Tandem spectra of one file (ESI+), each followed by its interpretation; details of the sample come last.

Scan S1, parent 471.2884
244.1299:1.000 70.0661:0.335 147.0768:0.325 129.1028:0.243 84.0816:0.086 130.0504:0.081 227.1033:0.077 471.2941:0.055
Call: Low-mass fragments fit 147.0768 C5H11N2O3+, 130.0504 C5H8NO3+, 84.0816 C5H10N+, 70.0661 C4H8N+. Formula candidates: C27H39N2O5+ (91% of fragment height). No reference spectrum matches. Retention 0.7 min.

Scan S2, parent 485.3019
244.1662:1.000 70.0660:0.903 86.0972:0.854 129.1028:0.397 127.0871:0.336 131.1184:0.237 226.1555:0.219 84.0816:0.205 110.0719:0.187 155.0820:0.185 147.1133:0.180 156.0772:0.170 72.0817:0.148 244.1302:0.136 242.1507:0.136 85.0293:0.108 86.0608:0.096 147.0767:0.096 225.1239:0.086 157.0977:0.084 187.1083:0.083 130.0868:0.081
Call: Low-mass fragments fit 147.1133 C6H15N2O2+, 147.0767 C5H11N2O3+, 86.0972 C5H12N+, 86.0608 C4H8NO+, 85.0293 C4H5O2+, 84.0816 C5H10N+, 72.0817 C4H10N+, 70.0660 C4H8N+. Formula: undetermined. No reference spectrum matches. Retention 0.9 min.

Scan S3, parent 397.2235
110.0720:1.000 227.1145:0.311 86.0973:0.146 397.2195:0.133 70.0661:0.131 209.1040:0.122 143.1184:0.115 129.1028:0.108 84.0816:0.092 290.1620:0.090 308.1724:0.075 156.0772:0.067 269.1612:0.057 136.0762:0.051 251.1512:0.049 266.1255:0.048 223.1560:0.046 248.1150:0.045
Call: C17H29N6O5+; most likely C17H28N6O5 as [M+H]+. No structure assigned. Likely class: Polypeptides. Retention 0.9 min.
Assigned peaks: m/z 70.0661 C4H8N+; m/z 84.0816 C5H10N+; m/z 86.0973 C5H12N+; m/z 110.0720 C5H8N3+; m/z 129.1028 C6H13N2O+; m/z 136.0762 C8H10NO+; m/z 143.1184 C7H15N2O+; m/z 156.0772 C6H10N3O2+; m/z 209.1040 C9H13N4O2+ loss of C8H16N2O3; m/z 227.1145 C9H15N4O3+ loss of C8H14N2O2; m/z 248.1150 C11H14N5O2+ loss of C6H15NO3; m/z 251.1512 C12H19N4O2+ loss of C5H10N2O3; m/z 266.1255 C11H16N5O3+ loss of C6H13NO2; m/z 269.1612 C12H21N4O3+ loss of C5H8N2O2; m/z 290.1620 C14H20N5O2+ loss of C3H9NO3; m/z 308.1724 C14H22N5O3+ loss of C3H7NO2; m/z 397.2195 precursor

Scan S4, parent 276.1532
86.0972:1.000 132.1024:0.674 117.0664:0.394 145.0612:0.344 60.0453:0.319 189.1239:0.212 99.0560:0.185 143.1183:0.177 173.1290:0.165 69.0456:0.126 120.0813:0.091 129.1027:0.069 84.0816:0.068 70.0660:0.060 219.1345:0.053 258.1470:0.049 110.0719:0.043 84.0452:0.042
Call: Low-mass fragments fit 120.0813 C8H10N+, 86.0972 C5H12N+, 84.0816 C5H10N+, 70.0660 C4H8N+, 69.0456 C3H5N2+, 60.0453 C2H6NO+. Formula: undetermined. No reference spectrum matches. Retention 1.0 min.

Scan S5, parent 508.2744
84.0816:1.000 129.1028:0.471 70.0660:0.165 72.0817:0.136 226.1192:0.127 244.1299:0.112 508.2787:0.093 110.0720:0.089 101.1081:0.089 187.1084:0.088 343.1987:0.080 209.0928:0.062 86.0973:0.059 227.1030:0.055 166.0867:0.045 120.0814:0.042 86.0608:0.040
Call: Low-mass fragments fit 101.1081 C5H13N2+, 86.0973 C5H12N+, 84.0816 C5H10N+, 72.0817 C4H10N+, 70.0660 C4H8N+. Formula: undetermined. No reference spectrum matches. Retention 1.6 min.

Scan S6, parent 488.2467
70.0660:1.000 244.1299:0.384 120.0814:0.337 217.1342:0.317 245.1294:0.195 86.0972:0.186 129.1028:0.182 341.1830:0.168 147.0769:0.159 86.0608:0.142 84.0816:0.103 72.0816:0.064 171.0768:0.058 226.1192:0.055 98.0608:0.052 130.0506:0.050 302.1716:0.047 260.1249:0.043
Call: Low-mass fragments fit 171.0768 C7H11N2O3+, 147.0769 C5H11N2O3+, 130.0506 C5H8NO3+, 120.0814 C8H10N+, 98.0608 C5H8NO+, 86.0972 C5H12N+, 86.0608 C4H8NO+, 84.0816 C5H10N+, 72.0816 C4H10N+, 70.0660 C4H8N+. Formula: undetermined. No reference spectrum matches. Retention 1.6 min.

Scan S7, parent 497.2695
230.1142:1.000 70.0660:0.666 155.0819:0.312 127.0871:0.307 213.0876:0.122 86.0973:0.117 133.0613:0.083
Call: Tentatively CCC(C)C(NC(=O)C1CCCN1C(=O)CN)C(=O)N1CCCC1C(=O)NC(CC(N)=O)C(=O)O or a related isomer (C22H36N6O7, [M+H]+). Likely class: Polypeptides. Retention 1.9 min.
Assigned peaks: m/z 70.0660 C4H8N+; m/z 86.0973 C5H12N+; m/z 127.0871 C6H11N2O+; m/z 133.0613 C4H9N2O3+; m/z 155.0819 C7H11N2O2+; m/z 213.0876 C9H13N2O4+; m/z 230.1142 C9H16N3O4+
Structure candidates for C22H36N6O7 [M+H]+, most likely first: CCC(C)C(NC(=O)C1CCCN1C(=O)CN)C(=O)N1CCCC1C(=O)NC(CC(N)=O)C(=O)O (20%); CC(C)CC(NC(=O)C1CCCN1C(=O)CN)C(=O)N1CCCC1C(=O)NC(CC(N)=O)C(=O)O (in silico) (6%); none of these (74%)

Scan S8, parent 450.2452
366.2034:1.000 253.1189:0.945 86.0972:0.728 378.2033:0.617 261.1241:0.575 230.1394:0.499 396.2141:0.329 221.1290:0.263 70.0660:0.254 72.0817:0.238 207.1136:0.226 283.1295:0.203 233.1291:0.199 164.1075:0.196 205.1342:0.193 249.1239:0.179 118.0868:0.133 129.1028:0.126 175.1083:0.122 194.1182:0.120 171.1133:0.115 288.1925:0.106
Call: Probably not a sample metabolite as such: magnesium adduct ion, MgC18H39N4O5Cl+. Retention 2.0 min.

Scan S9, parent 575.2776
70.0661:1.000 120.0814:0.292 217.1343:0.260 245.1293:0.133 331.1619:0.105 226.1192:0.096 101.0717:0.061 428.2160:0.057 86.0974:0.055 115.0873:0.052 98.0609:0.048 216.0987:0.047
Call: Low-mass fragments fit 120.0814 C8H10N+, 115.0873 C5H11N2O+, 101.0717 C4H9N2O+, 86.0974 C5H12N+, 70.0661 C4H8N+. Formula: undetermined. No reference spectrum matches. Retention 2.1 min.

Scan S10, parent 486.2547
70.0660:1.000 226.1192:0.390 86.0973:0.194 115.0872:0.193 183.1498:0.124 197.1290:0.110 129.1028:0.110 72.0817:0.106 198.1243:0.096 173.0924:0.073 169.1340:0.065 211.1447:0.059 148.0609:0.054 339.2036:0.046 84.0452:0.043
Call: Low-mass fragments fit 173.0924 C7H13N2O3+, 115.0872 C5H11N2O+, 86.0973 C5H12N+, 72.0817 C4H10N+, 70.0660 C4H8N+. Formula: undetermined. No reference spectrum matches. Retention 2.1 min.

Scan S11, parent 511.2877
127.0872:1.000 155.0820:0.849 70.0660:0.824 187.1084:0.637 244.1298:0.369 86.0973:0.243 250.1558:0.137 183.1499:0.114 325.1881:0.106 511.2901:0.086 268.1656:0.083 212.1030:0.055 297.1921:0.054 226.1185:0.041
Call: Best ion formula, uncertain: C23H39N6O7+. Retention 2.4 min.
Assigned peaks: m/z 70.0660 C4H8N+; m/z 86.0973 C5H12N+; m/z 127.0872 C6H11N2O+; m/z 155.0820 C7H11N2O2+; m/z 183.1499 C10H19N2O+; m/z 187.1084 C8H15N2O3+; m/z 212.1030 C9H14N3O3+; m/z 226.1185 C10H16N3O3+; m/z 244.1298 C10H18N3O4+; m/z 250.1558 C13H20N3O2+; m/z 268.1656 C13H22N3O3+; m/z 325.1881 C15H25N4O4+ loss of C8H14N2O3; m/z 511.2901 precursor
Structure candidates for C23H38N6O7 [M+H]+, most likely first: CC(C)CC(NC(=O)C1CCCN1C(=O)CN)C(=O)NCC(=O)N1CCCC1C(=O)NC(C)C(=O)O (in silico) (10%); none of these (90%)

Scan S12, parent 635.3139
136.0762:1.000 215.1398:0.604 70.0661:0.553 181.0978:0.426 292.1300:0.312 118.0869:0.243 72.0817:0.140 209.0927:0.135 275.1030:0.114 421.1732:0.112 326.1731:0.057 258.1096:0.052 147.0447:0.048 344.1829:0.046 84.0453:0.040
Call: Low-mass fragments fit 118.0869 C5H12NO2+, 72.0817 C4H10N+, 70.0661 C4H8N+. Formula: undetermined. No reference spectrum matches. Retention 2.8 min.

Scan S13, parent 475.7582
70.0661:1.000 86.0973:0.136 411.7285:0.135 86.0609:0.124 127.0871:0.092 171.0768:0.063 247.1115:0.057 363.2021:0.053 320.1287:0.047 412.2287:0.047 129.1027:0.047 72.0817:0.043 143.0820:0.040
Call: Low-mass fragments fit 171.0768 C7H11N2O3+, 86.0973 C5H12N+, 86.0609 C4H8NO+, 70.0661 C4H8N+. Formula: undetermined. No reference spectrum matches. Retention 2.8 min.

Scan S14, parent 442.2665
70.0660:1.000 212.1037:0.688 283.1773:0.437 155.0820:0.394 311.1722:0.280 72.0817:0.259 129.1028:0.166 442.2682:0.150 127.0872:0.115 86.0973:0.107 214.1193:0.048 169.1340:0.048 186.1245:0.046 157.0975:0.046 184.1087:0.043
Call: C20H36N5O6+; most likely C20H35N5O6 as [M+H]+. No structure assigned. Retention 3.1 min.
Assigned peaks: m/z 70.0660 C4H8N+; m/z 72.0817 C4H10N+; m/z 86.0973 C5H12N+; m/z 127.0872 C6H11N2O+; m/z 129.1028 C6H13N2O+; m/z 155.0820 C7H11N2O2+; m/z 157.0975 C7H13N2O2+; m/z 169.1340 C9H17N2O+; m/z 184.1087 C8H14N3O2+; m/z 186.1245 C8H16N3O2+; m/z 212.1037 C9H14N3O3+; m/z 214.1193 C9H16N3O3+; m/z 283.1773 C13H23N4O3+ loss of C7H13NO3; m/z 311.1722 C14H23N4O4+ loss of C6H13NO2; m/z 442.2682 precursor

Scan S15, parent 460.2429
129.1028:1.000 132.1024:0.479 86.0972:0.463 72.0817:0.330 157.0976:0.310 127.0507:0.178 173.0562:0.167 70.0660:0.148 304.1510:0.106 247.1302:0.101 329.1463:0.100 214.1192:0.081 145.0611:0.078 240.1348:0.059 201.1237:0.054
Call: C19H34N5O8+; most likely C19H33N5O8 as [M+H]+. No structure assigned. Retention 3.4 min.
Assigned peaks: m/z 70.0660 C4H8N+; m/z 72.0817 C4H10N+; m/z 86.0972 C5H12N+; m/z 127.0507 C5H7N2O2+; m/z 129.1028 C6H13N2O+; m/z 132.1024 C6H14NO2+; m/z 145.0611 C5H9N2O3+; m/z 157.0976 C7H13N2O2+; m/z 173.0562 C6H9N2O4+; m/z 201.1237 C9H17N2O3+; m/z 214.1192 C9H16N3O3+; m/z 240.1348 C11H18N3O3+; m/z 247.1302 C10H19N2O5+; m/z 304.1510 C12H22N3O6+ loss of C7H12N2O2; m/z 329.1463 C13H21N4O6+ loss of C6H13NO2
Structure candidates for C19H33N5O8 [M+H]+, most likely first: CC(C)CC(NC(=O)C(CC(=O)O)NC(=O)CNC(=O)C(NC(=O)CN)C(C)C)C(=O)O (in silico) (12%); none of these (88%)

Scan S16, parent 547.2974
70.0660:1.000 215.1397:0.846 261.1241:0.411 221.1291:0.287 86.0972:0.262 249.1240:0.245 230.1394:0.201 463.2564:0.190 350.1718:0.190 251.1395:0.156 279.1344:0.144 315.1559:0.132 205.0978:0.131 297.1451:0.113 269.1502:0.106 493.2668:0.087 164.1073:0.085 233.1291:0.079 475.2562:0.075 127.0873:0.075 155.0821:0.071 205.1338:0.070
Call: Low-mass fragments fit 86.0972 C5H12N+, 70.0660 C4H8N+. Formula: undetermined. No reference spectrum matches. Retention 3.5 min.

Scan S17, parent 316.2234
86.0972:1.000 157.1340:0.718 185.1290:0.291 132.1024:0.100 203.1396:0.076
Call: C15H30N3O4+; most likely C15H29N3O4 as [M+H]+. No structure assigned. Retention 3.7 min.
Assigned peaks: m/z 86.0972 C5H12N+; m/z 132.1024 C6H14NO2+ loss of C9H16N2O2; m/z 157.1340 C8H17N2O+ loss of C7H13NO3; m/z 185.1290 C9H17N2O2+ loss of C6H13NO2; m/z 203.1396 C9H19N2O3+ loss of C6H11NO

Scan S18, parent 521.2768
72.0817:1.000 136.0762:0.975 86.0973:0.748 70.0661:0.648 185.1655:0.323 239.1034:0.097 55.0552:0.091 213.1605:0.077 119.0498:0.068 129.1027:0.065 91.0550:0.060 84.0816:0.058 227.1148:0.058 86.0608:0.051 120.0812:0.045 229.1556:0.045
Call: Best ion formula, uncertain: C29H37N4O5+. Retention 3.8 min.
Assigned peaks: m/z 55.0552 C4H7+; m/z 70.0661 C4H8N+; m/z 72.0817 C4H10N+; m/z 84.0816 C5H10N+; m/z 86.0608 C4H8NO+; m/z 86.0973 C5H12N+; m/z 91.0550 C7H7+; m/z 119.0498 C8H7O+; m/z 120.0812 C8H10N+; m/z 129.1027 C6H13N2O+; m/z 136.0762 C8H10NO+; m/z 185.1655 C10H21N2O+; m/z 213.1605 C11H21N2O2+; m/z 227.1148 C9H15N4O3+; m/z 229.1556 C11H21N2O3+; m/z 239.1034 C11H15N2O4+

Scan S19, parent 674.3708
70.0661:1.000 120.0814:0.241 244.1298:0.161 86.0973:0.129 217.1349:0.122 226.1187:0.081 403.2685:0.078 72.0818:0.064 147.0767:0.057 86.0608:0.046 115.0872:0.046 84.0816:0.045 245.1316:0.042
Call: Low-mass fragments fit 147.0767 C5H11N2O3+, 120.0814 C8H10N+, 86.0973 C5H12N+, 72.0818 C4H10N+, 70.0661 C4H8N+. Formula: undetermined. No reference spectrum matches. Retention 4.2 min.

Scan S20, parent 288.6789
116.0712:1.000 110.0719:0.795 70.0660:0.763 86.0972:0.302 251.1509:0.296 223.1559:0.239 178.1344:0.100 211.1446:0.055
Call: Low-mass fragments fit 86.0972 C5H12N+, 70.0660 C4H8N+. Formula: undetermined. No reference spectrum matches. Retention 4.2 min.

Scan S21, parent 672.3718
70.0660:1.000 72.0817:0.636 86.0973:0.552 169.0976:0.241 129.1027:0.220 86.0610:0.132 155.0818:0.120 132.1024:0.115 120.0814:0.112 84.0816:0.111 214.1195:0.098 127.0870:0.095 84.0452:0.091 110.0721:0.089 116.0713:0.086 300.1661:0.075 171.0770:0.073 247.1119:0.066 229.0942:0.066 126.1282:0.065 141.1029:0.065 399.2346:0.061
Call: Low-mass fragments fit 126.1282 C8H16N+, 120.0814 C8H10N+, 116.0713 C5H10NO2+, 86.0973 C5H12N+, 86.0610 C4H8NO+, 84.0816 C5H10N+, 84.0452 C4H6NO+, 72.0817 C4H10N+, 70.0660 C4H8N+. Formula: undetermined. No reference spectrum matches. Retention 4.5 min.

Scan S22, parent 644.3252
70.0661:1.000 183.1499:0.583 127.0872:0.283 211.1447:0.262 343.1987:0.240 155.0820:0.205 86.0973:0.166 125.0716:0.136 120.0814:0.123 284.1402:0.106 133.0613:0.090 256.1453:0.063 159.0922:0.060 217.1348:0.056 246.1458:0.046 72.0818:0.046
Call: Low-mass fragments fit 159.0922 C10H11N2+, 120.0814 C8H10N+, 86.0973 C5H12N+, 70.0661 C4H8N+. Formula: undetermined. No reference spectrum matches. Retention 4.9 min.

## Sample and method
Organism: Akkermansia muciniphila
Mass spectrometer: Q Exactive
Run details: treatment: no chemical mixture (control); strain: ATCC BAA-835; time: 24 h; method: C18 reverse phase, positive ESI, Q Exactive; extract: methanol-water 4:1
Dataset: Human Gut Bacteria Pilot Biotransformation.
Tags: biotransformation, hamburger
